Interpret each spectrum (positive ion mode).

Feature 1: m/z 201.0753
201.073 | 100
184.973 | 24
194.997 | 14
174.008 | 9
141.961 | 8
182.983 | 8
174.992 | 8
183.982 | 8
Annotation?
Likely inorganic or metal-containing ion. A better scan would help confirm this. Confidence 0.78. tR 58 s.

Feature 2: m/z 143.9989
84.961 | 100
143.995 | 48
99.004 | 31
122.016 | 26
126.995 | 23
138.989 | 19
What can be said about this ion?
Likely inorganic or metal-containing ion. A better scan would help confirm this. Confidence 0.73. tR 64 s.

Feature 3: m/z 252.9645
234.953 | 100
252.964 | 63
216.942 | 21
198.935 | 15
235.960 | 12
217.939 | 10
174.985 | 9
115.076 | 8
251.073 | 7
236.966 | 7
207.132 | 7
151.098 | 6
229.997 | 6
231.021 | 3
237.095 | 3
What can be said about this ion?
Likely inorganic or metal-containing ion. Confidence 0.80. tR 52 s.

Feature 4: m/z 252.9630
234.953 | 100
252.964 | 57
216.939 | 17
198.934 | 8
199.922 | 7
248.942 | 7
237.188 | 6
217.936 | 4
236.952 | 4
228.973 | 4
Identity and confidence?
Likely inorganic or metal-containing ion. Confidence 0.80. tR 54 s.

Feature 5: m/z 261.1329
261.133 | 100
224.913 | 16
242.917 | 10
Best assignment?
Best ion formula, uncertain: C10H22NaO6+. This ion alone may not settle the call. tR 56 s.

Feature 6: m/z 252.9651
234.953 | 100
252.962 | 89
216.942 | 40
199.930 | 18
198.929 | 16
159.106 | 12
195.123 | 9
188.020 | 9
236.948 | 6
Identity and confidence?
Likely inorganic or metal-containing ion. Confidence 0.80. tR 53 s.

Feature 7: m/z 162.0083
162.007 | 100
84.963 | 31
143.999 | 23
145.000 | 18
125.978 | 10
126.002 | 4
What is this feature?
Probably not a sample metabolite as such: iron adduct ion, FeC3H10N2O2+. A better scan would help confirm this. Confidence 0.93. tR 55 s.

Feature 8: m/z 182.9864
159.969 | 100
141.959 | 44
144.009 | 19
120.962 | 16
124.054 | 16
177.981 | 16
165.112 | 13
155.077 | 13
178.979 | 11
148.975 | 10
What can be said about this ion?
Likely inorganic or metal-containing ion. Confidence 0.80. tR 64 s.

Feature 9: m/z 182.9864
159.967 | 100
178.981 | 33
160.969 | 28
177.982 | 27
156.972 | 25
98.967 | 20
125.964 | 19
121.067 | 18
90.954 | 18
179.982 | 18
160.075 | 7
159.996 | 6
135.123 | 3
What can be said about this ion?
Likely inorganic or metal-containing ion. A better scan would help confirm this. Confidence 0.73. tR 62 s.

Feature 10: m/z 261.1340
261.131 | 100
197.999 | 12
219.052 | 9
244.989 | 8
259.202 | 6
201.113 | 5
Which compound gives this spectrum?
Best ion formula, uncertain: C10H22NaO6+. This ion alone may not settle the call. tR 58 s.

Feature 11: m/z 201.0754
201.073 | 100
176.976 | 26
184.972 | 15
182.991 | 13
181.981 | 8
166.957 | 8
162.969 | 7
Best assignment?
Likely inorganic or metal-containing ion. A better scan would help confirm this. Confidence 0.78. tR 52 s.

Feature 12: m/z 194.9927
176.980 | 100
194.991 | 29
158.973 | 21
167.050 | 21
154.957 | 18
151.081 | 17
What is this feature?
Best ion formula, uncertain: C6H4NaO6+. A better scan would help confirm this. Confidence 0.72. tR 67 s.
Peak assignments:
194.991: precursor
154.957: C3NaO6+ (loss of C3H4)
Chance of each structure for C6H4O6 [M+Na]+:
0.10 Tetrahydroxyquinone, O=C1C(O)=C(O)C(=O)C(O)=C1O
0.04 3,5-dihydroxy-4-oxo-4H-pyran-2-carboxylic acid, O=C(O)c1occ(O)c(=O)c1O
0.86 something else

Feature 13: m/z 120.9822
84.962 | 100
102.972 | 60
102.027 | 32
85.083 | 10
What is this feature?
Likely inorganic or metal-containing ion. A better scan would help confirm this. Confidence 0.74. tR 51 s.

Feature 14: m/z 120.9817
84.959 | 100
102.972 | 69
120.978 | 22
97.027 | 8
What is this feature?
Likely inorganic or metal-containing ion. A better scan would help confirm this. Confidence 0.78. tR 48 s.

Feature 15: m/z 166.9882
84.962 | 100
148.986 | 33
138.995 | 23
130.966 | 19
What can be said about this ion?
Likely inorganic or metal-containing ion. Confidence 0.80. tR 61 s.

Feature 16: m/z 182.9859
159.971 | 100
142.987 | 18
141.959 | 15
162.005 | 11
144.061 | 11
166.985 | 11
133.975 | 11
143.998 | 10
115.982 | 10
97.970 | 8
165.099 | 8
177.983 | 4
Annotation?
Likely inorganic or metal-containing ion. A better scan would help confirm this. Confidence 0.75. tR 51 s.

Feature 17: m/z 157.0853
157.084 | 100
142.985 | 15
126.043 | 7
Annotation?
Likely inorganic or metal-containing ion. A better scan would help confirm this. Confidence 0.75. tR 56 s.

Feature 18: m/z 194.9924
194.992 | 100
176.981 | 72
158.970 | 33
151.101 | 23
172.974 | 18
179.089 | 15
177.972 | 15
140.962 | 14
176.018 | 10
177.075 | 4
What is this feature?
Best ion formula, uncertain: C6H4NaO6+. A better scan would help confirm this. Confidence 0.81. tR 69 s.

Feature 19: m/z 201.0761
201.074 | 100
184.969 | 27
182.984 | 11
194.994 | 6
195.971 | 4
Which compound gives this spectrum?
Likely inorganic or metal-containing ion. A better scan would help confirm this. Confidence 0.78. tR 57 s.

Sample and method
Organism or sample type: Homo sapiens
Mass spectrometer: maXis
Run details: material: facial skin swab; extract: ethanol-water 1:1; clinical group: healthy; method: C18 reverse phase, ESI positive, maXis
Study: Shiseido skin samples
Repository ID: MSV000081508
